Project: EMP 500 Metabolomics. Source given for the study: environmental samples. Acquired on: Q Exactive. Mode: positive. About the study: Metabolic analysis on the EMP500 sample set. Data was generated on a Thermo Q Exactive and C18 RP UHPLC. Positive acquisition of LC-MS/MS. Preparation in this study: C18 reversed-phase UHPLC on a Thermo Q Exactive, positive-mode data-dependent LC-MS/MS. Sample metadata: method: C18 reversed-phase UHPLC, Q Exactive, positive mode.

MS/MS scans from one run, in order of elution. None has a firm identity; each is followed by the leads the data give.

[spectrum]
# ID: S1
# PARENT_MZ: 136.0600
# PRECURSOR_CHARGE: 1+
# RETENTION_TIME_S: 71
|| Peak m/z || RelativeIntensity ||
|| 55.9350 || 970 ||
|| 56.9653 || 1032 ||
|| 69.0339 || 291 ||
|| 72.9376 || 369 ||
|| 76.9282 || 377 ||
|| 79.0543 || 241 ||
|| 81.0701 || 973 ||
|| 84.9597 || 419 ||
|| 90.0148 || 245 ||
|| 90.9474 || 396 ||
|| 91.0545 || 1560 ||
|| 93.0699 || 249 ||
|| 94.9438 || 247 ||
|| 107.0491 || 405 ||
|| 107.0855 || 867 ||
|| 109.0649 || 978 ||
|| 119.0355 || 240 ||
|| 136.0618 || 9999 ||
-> Tentative composition C4H10NO4+. May be an in-source fragment.

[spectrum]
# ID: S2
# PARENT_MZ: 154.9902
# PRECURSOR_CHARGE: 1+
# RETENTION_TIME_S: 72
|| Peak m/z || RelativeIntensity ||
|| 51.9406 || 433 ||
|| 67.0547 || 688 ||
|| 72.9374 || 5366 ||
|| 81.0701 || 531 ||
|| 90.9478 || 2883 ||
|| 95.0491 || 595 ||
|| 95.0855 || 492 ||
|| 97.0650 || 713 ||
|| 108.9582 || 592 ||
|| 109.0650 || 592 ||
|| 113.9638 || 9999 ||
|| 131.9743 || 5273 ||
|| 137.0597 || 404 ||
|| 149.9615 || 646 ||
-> Reads as inorganic or metal-containing ion. Confidence 0.80.

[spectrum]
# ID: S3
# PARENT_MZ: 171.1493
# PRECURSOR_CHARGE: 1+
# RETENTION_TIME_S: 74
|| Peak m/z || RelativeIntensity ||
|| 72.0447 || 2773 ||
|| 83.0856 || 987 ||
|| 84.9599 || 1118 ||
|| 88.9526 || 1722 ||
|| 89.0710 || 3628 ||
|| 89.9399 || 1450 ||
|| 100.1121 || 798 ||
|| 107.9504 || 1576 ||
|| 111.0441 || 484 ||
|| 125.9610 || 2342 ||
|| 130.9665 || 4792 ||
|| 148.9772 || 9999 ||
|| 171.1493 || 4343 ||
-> Tentative composition C9H19N2O+. Some main peaks are unassigned, so the spectrum may be mixed.
